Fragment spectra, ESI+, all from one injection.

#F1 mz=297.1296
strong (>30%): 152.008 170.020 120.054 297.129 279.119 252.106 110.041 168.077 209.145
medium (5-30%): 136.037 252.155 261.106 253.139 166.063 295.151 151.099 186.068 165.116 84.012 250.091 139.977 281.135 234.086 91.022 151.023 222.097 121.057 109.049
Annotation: Mass differences fit H2O to 279.119, CO2 to 253.139. By mass alone: 109.049 C3H9O4+. Retention 103 s.

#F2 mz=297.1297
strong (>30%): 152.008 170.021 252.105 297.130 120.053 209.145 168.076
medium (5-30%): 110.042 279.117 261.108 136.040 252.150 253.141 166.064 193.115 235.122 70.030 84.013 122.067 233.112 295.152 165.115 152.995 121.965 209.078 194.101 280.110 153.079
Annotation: Mass differences fit H2O to 279.117, 2 H2O to 261.108, CH2O2 + H2O to 233.112. By mass alone: 168.076 C7H10N3O2+. Retention 106 s.

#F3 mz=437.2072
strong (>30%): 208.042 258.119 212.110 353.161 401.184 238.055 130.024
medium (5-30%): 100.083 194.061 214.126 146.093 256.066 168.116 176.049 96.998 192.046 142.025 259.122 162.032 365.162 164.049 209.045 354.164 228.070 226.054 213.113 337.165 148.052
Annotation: Mass differences fit 2 H2O to 401.184. Formula candidates: C17H33N4O7S+ (82% of fragment height). Retention 109 s.

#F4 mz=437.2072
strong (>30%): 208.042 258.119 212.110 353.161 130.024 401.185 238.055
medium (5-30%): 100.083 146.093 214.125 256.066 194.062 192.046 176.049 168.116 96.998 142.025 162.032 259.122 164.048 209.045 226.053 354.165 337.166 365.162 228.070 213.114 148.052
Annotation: Mass differences fit 2 H2O to 401.185. Formula candidates: C17H33N4O7S+ (83% of fragment height). Retention 111 s.

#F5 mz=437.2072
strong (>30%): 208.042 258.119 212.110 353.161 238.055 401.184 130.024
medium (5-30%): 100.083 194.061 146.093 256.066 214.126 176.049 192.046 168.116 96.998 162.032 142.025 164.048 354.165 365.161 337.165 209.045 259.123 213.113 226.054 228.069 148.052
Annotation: Mass differences fit 2 H2O to 401.184. Formula candidates: C17H33N4O7S+ (87% of fragment height). Retention 114 s.

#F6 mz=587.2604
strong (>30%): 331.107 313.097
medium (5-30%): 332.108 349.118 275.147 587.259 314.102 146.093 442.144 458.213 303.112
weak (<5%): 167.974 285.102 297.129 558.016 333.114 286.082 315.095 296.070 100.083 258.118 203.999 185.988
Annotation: Formula candidates: C25H39N4O12+ (91% of fragment height). Retention 116 s.

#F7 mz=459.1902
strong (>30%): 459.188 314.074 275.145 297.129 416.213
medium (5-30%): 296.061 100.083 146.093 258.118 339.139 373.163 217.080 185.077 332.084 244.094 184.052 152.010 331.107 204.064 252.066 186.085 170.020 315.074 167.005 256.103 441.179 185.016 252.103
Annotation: Mass differences fit H2O to 441.179. Retention 118 s.

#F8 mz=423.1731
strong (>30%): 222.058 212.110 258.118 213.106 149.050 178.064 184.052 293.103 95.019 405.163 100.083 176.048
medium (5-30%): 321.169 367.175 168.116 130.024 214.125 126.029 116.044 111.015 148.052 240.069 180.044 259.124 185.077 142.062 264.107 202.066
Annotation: Mass differences fit H2O to 405.163. Retention 156 s.

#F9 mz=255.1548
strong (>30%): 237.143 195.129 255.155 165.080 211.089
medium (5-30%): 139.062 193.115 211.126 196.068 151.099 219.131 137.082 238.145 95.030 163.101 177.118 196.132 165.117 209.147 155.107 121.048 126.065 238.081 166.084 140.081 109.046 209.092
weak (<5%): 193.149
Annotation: Mass differences fit H2O to 237.143. By mass alone: 140.081 C6H10N3O+. Retention 159 s.

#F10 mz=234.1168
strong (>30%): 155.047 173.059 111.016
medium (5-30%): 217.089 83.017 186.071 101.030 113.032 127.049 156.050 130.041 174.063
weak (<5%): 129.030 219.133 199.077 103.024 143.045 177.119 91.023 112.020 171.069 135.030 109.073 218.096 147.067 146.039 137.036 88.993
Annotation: Mass differences fit NH3 to 217.089. Retention 170 s.

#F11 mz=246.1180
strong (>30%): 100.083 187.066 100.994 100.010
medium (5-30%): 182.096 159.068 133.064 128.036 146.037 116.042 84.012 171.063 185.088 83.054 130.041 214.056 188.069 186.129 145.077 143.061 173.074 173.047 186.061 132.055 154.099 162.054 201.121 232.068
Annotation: No annotation. Retention 172 s.

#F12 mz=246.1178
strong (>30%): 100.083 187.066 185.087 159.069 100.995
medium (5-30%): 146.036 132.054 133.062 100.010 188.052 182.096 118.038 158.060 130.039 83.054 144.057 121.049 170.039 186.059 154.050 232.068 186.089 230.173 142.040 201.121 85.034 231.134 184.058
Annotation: Not annotated. Retention 174 s.

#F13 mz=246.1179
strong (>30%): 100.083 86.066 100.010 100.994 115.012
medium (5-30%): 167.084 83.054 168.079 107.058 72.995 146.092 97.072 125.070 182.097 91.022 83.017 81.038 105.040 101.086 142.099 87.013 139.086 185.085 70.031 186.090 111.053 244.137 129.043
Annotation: By mass alone: 146.092 C5H12N3O2+. Retention 180 s.

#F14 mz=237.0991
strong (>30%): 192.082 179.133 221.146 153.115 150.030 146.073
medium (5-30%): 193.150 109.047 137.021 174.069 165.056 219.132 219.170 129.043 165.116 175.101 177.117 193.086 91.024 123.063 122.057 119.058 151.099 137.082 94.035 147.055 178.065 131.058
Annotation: Mass differences fit C3H2O3 to 151.099. By mass alone: 150.030 C6H4N3O2+. Retention 182 s.

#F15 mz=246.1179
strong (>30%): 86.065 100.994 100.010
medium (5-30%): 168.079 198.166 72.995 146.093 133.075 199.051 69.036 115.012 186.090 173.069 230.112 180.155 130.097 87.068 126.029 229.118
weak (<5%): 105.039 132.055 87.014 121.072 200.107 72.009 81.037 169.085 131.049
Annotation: By mass alone: 130.097 C5H12N3O+. Retention 183 s.

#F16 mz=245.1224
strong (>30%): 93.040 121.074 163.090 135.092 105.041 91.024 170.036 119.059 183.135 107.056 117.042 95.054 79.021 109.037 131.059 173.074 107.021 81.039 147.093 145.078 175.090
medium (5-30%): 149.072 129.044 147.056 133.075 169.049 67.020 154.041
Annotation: No confident match or formula. Retention 190 s.

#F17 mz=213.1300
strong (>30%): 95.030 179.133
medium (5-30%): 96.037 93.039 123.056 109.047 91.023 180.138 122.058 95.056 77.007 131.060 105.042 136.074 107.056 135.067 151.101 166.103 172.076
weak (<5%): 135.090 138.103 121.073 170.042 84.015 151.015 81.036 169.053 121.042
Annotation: No annotation. Retention 195 s.

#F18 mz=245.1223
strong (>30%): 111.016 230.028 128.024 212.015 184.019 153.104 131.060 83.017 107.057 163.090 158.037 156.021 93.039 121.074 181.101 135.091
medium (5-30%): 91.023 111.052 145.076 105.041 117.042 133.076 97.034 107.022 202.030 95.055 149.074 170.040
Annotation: Unassigned. Retention 196 s.

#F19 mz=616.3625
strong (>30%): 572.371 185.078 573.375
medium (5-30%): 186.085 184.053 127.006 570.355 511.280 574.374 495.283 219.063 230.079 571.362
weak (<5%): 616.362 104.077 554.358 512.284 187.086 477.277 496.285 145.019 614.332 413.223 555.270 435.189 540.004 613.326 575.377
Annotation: Mass differences fit CO2 to 572.371, CH2O2 to 570.355. Retention 198 s.

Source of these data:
Source: Amanita protecta
Instrument: impact HD
Sample: material: mushroom fruiting body tissue; extract: methanol; setting: wild collected, mushroom festival, rural
Data set: Mount Pisgah Mushrooms 2019 Samples
MassIVE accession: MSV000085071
